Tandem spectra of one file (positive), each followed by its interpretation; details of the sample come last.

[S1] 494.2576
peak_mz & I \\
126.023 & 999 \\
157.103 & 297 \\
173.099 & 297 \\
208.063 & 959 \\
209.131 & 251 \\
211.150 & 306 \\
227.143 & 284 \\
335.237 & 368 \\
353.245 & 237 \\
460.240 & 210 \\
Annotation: Tentative composition C26H40NO6S+. A better scan would help confirm this. Confidence 0.78. Retention 4.3 min.
Assigned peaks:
- 126.023 C2H8NO3S+
- 173.099 C9H17OS+
- 208.063 C7H14NO4S+
- 209.131 C16H17+
- 227.143 C16H19O+
- 353.245 C24H33O2+ (C2H7NO4S lost)

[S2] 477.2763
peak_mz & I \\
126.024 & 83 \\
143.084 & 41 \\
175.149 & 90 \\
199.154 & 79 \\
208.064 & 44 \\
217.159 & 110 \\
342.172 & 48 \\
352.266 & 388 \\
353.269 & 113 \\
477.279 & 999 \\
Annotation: Formula candidates: C26H41N2O4S+ (score 0.14, explains 100%). Retention 3.8 min.

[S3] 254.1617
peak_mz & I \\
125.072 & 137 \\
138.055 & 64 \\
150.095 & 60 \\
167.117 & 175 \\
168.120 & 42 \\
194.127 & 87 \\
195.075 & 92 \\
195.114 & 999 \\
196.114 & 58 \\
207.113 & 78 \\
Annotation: [M+H]+ of C11H19N5O2; a weak lead is Verpacamide A, NC(N)=NCCCC1NC(=O)C2CCCN2C1=O or something close to it. Confidence 0.54. Retention 0.4 min.
Candidates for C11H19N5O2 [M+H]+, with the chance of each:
- Verpacamide A, NC(N)=NCCCC1NC(=O)C2CCCN2C1=O (0.54)
- not listed (0.46)
Assigned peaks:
- 125.072 C6H9N2O+ (C5H11N3O lost)
- 138.055 C7H8NO2+ (C4H12N4 lost)
- 167.117 C9H15N2O+ (C2H5N3O lost)
- 194.127 C10H16N3O+ (CH4N2O lost)
- 195.114 C10H15N2O2+ (CH5N3 lost)

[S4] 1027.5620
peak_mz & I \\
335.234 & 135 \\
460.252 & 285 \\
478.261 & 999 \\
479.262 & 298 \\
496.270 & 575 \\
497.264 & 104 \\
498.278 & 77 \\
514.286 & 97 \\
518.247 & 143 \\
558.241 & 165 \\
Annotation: Tentative composition C52H87N2O14S2+. Confidence 0.80. Retention 4.2 min.

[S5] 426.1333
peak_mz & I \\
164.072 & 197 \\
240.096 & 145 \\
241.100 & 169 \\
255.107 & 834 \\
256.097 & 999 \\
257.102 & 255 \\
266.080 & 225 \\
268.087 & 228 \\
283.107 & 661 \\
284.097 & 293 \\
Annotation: Formula candidates: C18H24N3O7S+ (score 0.13, explains 100%). Retention 2.9 min.

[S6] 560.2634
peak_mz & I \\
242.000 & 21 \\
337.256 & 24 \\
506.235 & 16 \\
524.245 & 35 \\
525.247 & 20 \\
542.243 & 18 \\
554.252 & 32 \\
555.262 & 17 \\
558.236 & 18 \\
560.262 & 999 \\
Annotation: Neutral losses: 2 H2O to 524.245, 3 H2O to 506.235. Retention 4.4 min.

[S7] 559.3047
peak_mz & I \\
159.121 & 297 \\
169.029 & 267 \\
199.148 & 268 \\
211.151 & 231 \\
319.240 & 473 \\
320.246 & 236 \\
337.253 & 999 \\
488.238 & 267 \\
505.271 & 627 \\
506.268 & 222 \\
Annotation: Tentative composition C27H47N2O8S+. Confidence 0.80. Retention 4.2 min.
Candidates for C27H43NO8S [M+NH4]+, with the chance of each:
- CC(CCC(=O)NC(CS(=O)(=O)O)C(=O)O)C1CCC2C3C(O)CC4CC=CCC4(C)C3CC(O)C12C (in silico) (0.12)
- not listed (0.88)
Assigned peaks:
- 159.121 C9H19S+
- 199.148 C15H19+
- 211.151 C13H23S+
- 505.271 C27H41N2O5S+ (3 H2O lost)

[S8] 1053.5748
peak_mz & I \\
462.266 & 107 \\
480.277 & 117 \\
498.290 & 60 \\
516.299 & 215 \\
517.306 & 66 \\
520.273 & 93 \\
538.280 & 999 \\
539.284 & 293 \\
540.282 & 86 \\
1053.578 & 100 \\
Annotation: Ion formula C52H90N2NaO14S2+; adduct and structure open. Some main peaks are unassigned, so the spectrum may be mixed. Retention 4.4 min.

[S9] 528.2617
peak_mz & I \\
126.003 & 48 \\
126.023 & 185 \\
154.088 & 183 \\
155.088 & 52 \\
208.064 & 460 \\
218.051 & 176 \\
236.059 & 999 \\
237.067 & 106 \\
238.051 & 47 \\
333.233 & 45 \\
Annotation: Likely formula C26H41NO8S ([M+H]+, ion C26H42NO8S+). Likely class: Steroids and steroid derivatives. A better scan would help confirm this. Confidence 0.84. Retention 3.8 min.
Candidates, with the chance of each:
- CC(CCC(=O)NCCS(=O)(=O)O)C1CCC2C3C(O)CC4CC(O)CCC4(C)C3C(=O)C(=O)C12C as [M+H]+ (in silico) (0.10)
- CC(CCC(=O)OCCS(=O)(=O)O)C1CCC2C3C(=O)CC4CC(=O)CCC4(C)C3CC(=O)C12C as [M+NH4]+ (0.04)
- not listed (0.86)
Assigned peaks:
- 126.003 CH4NO6+
- 126.023 C2H8NO3S+
- 155.088 C9H15S+
- 208.064 C7H14NO4S+
- 236.059 C8H14NO5S+

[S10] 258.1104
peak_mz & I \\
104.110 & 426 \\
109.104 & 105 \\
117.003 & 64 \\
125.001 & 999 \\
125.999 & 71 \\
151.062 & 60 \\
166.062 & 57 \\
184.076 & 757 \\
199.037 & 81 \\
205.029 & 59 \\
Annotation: Ion formula C8H21NO6P+; adduct and structure open. A better scan would help confirm this. Some main peaks are unassigned, so the spectrum may be mixed. Retention 0.3 min.

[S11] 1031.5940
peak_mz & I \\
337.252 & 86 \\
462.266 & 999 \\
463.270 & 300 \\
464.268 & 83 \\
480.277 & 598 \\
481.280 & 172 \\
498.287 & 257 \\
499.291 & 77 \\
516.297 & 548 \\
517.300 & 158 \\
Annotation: Tentative composition C52H91N2O14S2+. A better scan would help confirm this. Confidence 0.90. Retention 4.3 min.

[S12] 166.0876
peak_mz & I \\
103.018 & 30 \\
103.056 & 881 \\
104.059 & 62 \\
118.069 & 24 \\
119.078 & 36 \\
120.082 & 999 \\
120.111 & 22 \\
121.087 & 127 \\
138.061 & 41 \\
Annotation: Ion formula C9H12NO2+; adduct and structure open. A better scan would help confirm this. Retention 0.5 min.

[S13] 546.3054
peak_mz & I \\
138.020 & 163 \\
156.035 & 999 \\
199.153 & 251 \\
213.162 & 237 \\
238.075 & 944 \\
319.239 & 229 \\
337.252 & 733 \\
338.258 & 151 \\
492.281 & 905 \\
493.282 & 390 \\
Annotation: Likely formula C27H47NO8S ([M+H]+, ion C27H48NO8S+). Likely class: Steroids and steroid derivatives. Confidence 0.93. Retention 4.2 min.
Candidates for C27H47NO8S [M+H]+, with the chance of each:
- CC(CCC(=O)NC(CO)CS(=O)(=O)O)C1CCC2C3C(O)CC4CC(O)CCC4(C)C3CC(O)C12C (0.45)
- CC(CCC(=O)NCC(O)CS(=O)(=O)O)C1CCC2C3C(O)CC4CC(O)CCC4(C)C3CC(O)C12C (in silico) (0.06)
- not listed (0.49)
Assigned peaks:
- 138.020 C6H4NO3+
- 199.153 C12H23S+
- 213.162 C16H21+
- 238.075 C8H16NO5S+
- 319.239 C24H31+
- 492.281 C27H42NO5S+ (3 H2O lost)

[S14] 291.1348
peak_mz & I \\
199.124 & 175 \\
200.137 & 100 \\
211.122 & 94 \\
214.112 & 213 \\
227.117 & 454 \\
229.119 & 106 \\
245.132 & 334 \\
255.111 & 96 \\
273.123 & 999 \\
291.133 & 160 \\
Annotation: Likely formula C15H18N2O4 ([M+H]+, ion C15H19N2O4+). Confidence 0.90. Retention 1.6 min.
Assigned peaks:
- 199.124 C13H15N2+ (C2H4O4 lost)
- 211.122 C14H15N2+ (CH4O4 lost)
- 227.117 C14H15N2O+ (CH2O2 + H2O lost)
- 255.111 C15H15N2O2+ (2 H2O lost)
- 273.123 C15H17N2O3+ (H2O lost)
- 291.133 C15H19N2O4+ (precursor)

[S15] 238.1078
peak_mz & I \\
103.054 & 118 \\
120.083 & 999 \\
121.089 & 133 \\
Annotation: Ion formula C12H16NO4+; adduct and structure open. A better scan would help confirm this. Some main peaks are unassigned, so the spectrum may be mixed. Retention 3.1 min.

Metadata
Source given for the study: animalia
Mass spectrometer: maXis
Preparation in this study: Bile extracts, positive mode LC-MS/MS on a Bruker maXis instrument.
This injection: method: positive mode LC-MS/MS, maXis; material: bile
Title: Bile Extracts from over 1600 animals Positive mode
